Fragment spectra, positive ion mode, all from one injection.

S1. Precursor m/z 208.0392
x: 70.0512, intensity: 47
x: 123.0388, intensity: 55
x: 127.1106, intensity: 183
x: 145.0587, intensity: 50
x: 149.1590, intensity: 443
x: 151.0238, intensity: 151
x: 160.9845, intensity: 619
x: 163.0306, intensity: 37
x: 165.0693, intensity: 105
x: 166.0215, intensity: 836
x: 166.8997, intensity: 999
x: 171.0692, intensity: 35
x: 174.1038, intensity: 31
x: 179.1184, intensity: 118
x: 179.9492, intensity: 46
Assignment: Reads as inorganic or metal-containing ion. A better scan would help confirm this. Elutes at 1000 s.

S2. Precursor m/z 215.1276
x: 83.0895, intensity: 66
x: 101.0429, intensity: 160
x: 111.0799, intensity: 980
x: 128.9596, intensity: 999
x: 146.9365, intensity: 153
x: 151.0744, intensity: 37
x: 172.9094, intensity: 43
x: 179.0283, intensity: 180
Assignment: Best ion formula, uncertain: C11H19O4+. This spectrum alone may not be enough to confirm it. Much of the strong signal is not assigned to this ion. Elutes at 1008 s.

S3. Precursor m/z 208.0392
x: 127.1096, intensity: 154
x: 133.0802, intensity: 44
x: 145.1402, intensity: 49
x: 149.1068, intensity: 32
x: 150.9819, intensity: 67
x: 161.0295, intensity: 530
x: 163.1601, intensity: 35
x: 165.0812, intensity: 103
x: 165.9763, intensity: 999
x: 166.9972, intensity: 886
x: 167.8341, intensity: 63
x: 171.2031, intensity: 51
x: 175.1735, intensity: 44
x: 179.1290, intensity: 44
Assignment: Reads as inorganic or metal-containing ion. A better scan would help confirm this. Elutes at 1050 s.

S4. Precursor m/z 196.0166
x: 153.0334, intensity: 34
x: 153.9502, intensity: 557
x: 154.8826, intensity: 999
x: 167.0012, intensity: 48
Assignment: Reads as inorganic or metal-containing ion. Elutes at 1059 s.

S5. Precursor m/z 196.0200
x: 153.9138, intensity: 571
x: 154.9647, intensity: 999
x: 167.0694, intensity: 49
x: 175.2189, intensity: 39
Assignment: Reads as inorganic or metal-containing ion. A better scan would help confirm this. Elutes at 1062 s.

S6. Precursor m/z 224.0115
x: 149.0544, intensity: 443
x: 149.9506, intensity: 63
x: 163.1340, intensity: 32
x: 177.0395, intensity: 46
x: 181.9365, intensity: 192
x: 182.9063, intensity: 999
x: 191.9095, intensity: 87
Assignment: Reads as inorganic or metal-containing ion. A better scan would help confirm this. Elutes at 1077 s.

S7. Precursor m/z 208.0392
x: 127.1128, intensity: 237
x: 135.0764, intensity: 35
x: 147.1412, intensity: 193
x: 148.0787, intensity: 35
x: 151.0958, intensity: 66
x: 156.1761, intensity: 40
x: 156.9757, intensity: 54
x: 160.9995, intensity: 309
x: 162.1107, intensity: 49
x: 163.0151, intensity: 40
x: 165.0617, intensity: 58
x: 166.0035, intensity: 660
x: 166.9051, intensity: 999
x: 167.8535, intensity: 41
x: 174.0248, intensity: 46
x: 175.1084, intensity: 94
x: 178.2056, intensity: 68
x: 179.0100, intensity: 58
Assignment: Reads as inorganic or metal-containing ion. A better scan would help confirm this. Elutes at 1096 s.

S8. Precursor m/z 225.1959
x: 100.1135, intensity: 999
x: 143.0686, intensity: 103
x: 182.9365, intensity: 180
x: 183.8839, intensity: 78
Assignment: [M+H]+ of C13H24N2O; best candidate, uncertain: Dicyclohexylurea, O=C(NC1CCCCC1)NC1CCCCC1. Elutes at 1124 s.
Possible structures for C13H24N2O [M+H]+ (probability): 56% Dicyclohexylurea, O=C(NC1CCCCC1)NC1CCCCC1 | 44% something else
Peaks: m/z 100.1135 C6H14N+

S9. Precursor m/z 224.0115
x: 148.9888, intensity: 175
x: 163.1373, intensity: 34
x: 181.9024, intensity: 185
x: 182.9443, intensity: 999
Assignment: Reads as inorganic or metal-containing ion. A better scan would help confirm this. Elutes at 1149 s.

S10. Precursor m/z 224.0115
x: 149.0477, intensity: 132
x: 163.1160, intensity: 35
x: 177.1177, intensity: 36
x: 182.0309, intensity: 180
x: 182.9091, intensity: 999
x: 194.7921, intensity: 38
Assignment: Reads as inorganic or metal-containing ion. A better scan would help confirm this. Elutes at 1191 s.

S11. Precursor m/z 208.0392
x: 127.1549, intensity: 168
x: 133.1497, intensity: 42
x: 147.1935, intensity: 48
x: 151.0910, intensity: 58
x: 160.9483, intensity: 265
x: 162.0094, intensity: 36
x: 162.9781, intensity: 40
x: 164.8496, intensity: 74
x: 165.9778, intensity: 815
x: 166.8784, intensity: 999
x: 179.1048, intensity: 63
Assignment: Reads as inorganic or metal-containing ion. A better scan would help confirm this. Elutes at 1202 s.

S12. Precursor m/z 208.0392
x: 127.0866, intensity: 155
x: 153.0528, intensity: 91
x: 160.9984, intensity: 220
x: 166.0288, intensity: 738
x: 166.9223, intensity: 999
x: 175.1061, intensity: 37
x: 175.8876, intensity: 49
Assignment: Reads as inorganic or metal-containing ion. A better scan would help confirm this. Elutes at 1257 s.

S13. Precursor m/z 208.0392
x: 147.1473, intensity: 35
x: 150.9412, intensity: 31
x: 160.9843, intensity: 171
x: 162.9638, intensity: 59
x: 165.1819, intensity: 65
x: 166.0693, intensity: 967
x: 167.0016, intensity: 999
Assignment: Reads as inorganic or metal-containing ion. A better scan would help confirm this. Elutes at 1287 s.

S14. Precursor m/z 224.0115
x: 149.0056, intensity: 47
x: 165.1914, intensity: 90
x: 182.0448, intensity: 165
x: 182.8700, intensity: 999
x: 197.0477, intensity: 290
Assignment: Reads as inorganic or metal-containing ion. Elutes at 1291 s.

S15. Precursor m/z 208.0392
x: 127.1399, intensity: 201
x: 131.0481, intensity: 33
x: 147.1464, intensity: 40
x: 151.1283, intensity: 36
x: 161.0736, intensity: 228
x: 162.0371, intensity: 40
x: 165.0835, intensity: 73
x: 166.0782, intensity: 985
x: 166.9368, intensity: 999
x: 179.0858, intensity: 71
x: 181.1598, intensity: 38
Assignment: Reads as inorganic or metal-containing ion. A better scan would help confirm this. Elutes at 1320 s.

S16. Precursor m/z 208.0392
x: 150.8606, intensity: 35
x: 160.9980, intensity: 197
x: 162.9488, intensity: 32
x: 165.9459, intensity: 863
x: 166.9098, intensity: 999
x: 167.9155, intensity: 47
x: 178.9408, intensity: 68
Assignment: Reads as inorganic or metal-containing ion. A better scan would help confirm this. Elutes at 1342 s.

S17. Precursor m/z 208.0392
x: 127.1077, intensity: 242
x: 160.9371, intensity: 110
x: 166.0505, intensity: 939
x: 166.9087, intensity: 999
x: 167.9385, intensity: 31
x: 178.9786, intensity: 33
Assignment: Reads as inorganic or metal-containing ion. A better scan would help confirm this. Elutes at 1384 s.

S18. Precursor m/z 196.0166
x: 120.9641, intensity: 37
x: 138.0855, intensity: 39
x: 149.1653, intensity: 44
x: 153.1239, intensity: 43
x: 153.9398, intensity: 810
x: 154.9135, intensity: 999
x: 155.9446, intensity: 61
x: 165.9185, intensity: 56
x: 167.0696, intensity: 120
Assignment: Reads as inorganic or metal-containing ion. Elutes at 1477 s.

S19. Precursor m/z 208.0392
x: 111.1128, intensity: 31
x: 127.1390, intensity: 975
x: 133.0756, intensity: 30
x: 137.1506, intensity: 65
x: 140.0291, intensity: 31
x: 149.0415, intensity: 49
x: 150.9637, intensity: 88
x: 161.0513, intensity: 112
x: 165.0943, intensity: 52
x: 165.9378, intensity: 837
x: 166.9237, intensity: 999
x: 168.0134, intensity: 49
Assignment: Reads as inorganic or metal-containing ion. A better scan would help confirm this. Elutes at 1513 s.

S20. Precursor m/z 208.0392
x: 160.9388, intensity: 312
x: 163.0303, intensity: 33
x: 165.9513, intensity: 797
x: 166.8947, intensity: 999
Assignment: Reads as inorganic or metal-containing ion. A better scan would help confirm this. Elutes at 2099 s.

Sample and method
Species: Thalassiosira pseudonana
Acquired on: Thermo Scientific LTQ FT Ultra
Extract: 90:10 water:acetonitrile
Method: reverse phase LC, LTQ FT Ultra, ESI positive
Dataset: MetaboLights MTBLS144 - GNPS Dissolved organic matter produced by Thalassiosira pseudonana
